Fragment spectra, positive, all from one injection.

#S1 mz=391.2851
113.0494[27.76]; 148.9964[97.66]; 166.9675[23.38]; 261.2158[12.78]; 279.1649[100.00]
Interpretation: Ion formula probably C24H39O4+. Much of the strong signal is not assigned to this ion. Elutes at 52.4 min.

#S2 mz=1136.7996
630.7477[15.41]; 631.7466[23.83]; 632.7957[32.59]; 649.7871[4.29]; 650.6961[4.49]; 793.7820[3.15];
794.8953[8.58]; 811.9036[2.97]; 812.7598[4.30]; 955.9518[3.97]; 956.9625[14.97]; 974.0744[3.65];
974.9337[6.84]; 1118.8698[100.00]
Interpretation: Ion formula probably C60H112NO18+. What was isolated is the M+2 isotope of that ion. Elutes at 58.9 min.

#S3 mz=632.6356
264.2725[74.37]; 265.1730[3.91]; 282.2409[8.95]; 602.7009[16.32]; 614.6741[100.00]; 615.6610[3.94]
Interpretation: Ion formula C42H82NO2+; adduct and structure open. This scan alone may not settle the call. Much of the strong signal is not assigned to this ion. Elutes at 62.5 min.

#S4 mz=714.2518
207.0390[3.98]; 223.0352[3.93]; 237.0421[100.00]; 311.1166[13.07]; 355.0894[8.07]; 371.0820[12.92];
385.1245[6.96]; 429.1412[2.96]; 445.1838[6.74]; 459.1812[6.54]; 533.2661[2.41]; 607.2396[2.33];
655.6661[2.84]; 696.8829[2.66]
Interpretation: Ranked ion formulas (unconfirmed): C34H40N3O14+, score 0.12. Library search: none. Elutes at 60.4 min.

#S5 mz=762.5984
184.0281[100.00] "C8H9O3P+•"; 184.9712[8.28]; 186.0316[2.48]; 493.5300[2.28]; 577.6734[10.78]; 621.7369[14.25];
744.8863[8.83]; 745.8065[4.76]
Interpretation: Ion formula probably C42H85NO8P+. This scan alone may not settle the call. Confidence 0.61. Elutes at 67.3 min.

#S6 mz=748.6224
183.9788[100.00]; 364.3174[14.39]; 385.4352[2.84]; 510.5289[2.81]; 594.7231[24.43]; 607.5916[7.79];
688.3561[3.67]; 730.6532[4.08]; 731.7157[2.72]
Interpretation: Ion formula probably C42H87NO7P+. Elutes at 79.5 min.

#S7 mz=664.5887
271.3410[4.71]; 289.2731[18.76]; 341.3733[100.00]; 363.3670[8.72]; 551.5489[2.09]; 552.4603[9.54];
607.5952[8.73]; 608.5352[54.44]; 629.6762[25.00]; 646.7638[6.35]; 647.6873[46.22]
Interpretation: Likely inorganic or metal-containing ion. Confidence 0.80. Elutes at 63.4 min.

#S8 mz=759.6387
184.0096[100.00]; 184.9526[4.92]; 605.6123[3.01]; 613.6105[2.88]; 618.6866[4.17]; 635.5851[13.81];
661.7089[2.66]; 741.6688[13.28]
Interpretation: Ion formula probably C43H88N2O6P+. This scan alone may not settle the call. Elutes at 60.8 min.

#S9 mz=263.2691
132.1387[100.00] "C7H18NO+ (loss of C7H17NO)"; 220.9761[3.77]; 222.9774[22.61]
Interpretation: Ion formula probably C14H35N2O2+. Confidence 0.81. Elutes at 72.0 min.

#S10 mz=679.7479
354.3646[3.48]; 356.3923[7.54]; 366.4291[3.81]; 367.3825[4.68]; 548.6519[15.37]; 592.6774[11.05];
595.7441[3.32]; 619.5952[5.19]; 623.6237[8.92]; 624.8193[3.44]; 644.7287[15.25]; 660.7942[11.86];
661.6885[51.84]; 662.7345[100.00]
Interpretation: Likely inorganic or metal-containing ion. Confidence 0.65. Elutes at 68.6 min.

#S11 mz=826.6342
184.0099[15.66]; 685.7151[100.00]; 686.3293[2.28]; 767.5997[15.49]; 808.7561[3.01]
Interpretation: Ion formula probably C47H89NO8P+. Much of the strong signal is not assigned to this ion. Elutes at 63.1 min.

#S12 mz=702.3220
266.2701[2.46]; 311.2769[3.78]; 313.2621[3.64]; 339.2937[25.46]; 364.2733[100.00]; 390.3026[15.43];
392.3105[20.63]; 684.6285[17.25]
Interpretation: Ranked ion formulas (unconfirmed): C39H48N3O7S+, score 0.09. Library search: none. Elutes at 59.2 min.

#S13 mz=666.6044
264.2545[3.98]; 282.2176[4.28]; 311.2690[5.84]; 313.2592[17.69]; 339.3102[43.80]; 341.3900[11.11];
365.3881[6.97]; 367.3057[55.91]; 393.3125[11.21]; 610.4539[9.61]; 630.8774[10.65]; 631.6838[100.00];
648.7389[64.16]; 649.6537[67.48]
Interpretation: Ion formula probably C41H80NO5+. This scan alone may not settle the call. Much of the strong signal is not assigned to this ion. Elutes at 63.8 min.

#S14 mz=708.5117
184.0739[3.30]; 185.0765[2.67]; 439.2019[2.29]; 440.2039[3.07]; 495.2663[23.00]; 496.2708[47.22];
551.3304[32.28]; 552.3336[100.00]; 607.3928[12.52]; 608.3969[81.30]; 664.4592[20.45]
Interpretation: Ranked ion formulas (unconfirmed): C46H66N3O3+, score 0.14. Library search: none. Elutes at 58.7 min.

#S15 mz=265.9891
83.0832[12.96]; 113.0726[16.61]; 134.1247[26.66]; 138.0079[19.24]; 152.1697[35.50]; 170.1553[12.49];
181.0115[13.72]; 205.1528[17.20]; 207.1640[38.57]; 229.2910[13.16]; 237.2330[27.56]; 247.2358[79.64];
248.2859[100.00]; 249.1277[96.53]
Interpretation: Likely inorganic or metal-containing ion. This scan alone may not settle the call. Confidence 0.78. Elutes at 80.3 min.

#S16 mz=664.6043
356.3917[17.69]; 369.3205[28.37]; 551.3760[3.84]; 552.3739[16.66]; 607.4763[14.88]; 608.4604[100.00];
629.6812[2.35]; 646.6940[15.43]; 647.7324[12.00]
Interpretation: Ion formula probably C45H78NO2+. This scan alone may not settle the call. Much of the strong signal is not assigned to this ion. Elutes at 72.1 min.

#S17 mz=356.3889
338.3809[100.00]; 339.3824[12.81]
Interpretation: Ion formula probably C23H50NO+. This scan alone may not settle the call. Elutes at 73.4 min.

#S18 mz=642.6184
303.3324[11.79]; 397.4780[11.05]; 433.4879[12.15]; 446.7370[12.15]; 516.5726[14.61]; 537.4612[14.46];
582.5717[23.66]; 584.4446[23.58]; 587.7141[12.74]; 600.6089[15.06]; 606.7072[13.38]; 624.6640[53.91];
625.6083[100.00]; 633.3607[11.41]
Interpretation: Ion formula probably C43H80NO2+. This scan alone may not settle the call. Elutes at 73.5 min.

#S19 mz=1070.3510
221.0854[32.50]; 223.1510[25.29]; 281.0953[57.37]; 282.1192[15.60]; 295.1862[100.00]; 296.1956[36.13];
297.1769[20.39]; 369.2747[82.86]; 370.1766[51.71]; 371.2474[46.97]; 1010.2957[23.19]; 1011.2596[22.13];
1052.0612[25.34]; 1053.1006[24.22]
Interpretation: Likely siloxane background ion. This scan alone may not settle the call. Confidence 0.93. Elutes at 69.0 min.

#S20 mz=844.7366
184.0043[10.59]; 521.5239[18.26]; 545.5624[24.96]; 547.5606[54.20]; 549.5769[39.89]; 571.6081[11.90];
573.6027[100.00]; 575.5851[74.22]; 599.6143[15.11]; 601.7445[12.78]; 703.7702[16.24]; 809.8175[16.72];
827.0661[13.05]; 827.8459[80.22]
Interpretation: Ion formula C53H98NO6+; adduct and structure open. This scan alone may not settle the call. Elutes at 69.4 min.

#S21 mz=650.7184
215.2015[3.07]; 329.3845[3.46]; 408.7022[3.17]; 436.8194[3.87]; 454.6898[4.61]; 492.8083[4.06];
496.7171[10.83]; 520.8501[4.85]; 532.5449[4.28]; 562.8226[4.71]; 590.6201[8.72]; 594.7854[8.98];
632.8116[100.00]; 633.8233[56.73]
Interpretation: Likely inorganic or metal-containing ion. Confidence 0.65. Elutes at 75.1 min.

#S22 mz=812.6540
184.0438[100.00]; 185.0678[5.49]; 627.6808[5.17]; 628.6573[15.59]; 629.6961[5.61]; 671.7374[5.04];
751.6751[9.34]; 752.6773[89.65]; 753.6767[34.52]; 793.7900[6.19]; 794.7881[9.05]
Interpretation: A weak lead: PC 39:1, C47H92NO8P, [M+H-H2O]+. Elutes at 61.7 min.

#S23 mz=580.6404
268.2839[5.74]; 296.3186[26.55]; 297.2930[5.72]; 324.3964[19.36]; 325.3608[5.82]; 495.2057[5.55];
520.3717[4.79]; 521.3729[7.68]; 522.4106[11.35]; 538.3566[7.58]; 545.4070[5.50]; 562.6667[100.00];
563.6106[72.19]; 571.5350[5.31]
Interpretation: Ion formula probably C39H82NO+. Elutes at 79.0 min.

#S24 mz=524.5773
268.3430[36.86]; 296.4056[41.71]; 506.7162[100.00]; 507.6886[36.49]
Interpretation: Likely inorganic or metal-containing ion. Confidence 0.80. Elutes at 69.5 min.

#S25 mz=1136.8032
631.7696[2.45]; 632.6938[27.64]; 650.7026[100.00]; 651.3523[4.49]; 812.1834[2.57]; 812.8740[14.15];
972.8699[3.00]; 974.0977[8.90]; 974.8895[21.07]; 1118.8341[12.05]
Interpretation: Ion formula probably C60H114NO18+. This scan alone may not settle the call. Elutes at 59.9 min.

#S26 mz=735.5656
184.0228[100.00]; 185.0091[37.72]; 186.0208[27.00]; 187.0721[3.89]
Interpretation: Ion formula probably C39H80N2O8P+. Elutes at 54.1 min.

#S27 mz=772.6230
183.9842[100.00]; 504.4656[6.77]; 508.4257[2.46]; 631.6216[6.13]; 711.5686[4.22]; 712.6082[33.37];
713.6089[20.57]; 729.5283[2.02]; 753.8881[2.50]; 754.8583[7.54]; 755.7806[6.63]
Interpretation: Ion formula probably C44H87NO7P+. Much of the strong signal is not assigned to this ion. Elutes at 66.3 min.

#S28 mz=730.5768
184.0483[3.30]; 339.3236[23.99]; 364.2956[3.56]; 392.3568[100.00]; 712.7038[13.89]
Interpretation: Ion formula C41H81NO7P+; adduct and structure open. Likely class: Glycerophospholipids. This scan alone may not settle the call. Confidence 0.97. Elutes at 62.5 min.

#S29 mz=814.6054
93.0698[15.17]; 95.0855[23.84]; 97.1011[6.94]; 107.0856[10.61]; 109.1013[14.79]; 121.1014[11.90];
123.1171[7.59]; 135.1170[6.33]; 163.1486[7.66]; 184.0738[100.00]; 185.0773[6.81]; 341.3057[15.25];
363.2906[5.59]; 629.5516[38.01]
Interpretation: Small ions: 163.1486 C12H19+, 135.1170 C10H15+, 123.1171 C9H15+, 121.1014 C9H13+, 109.1013 C8H13+, 107.0856 C8H11+, 97.1011 C7H13+, 95.0855 C7H11+, 93.0698 C7H9+. No confident formula. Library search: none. Elutes at 52.0 min.

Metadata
Species: Homo sapiens
Mass spectrometer: LTQ Orbitrap Velos
Method: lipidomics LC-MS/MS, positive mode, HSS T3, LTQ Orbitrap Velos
Time: 48 h
Treatment: mock infection (no virus)
Material: primary lung fibroblasts
Data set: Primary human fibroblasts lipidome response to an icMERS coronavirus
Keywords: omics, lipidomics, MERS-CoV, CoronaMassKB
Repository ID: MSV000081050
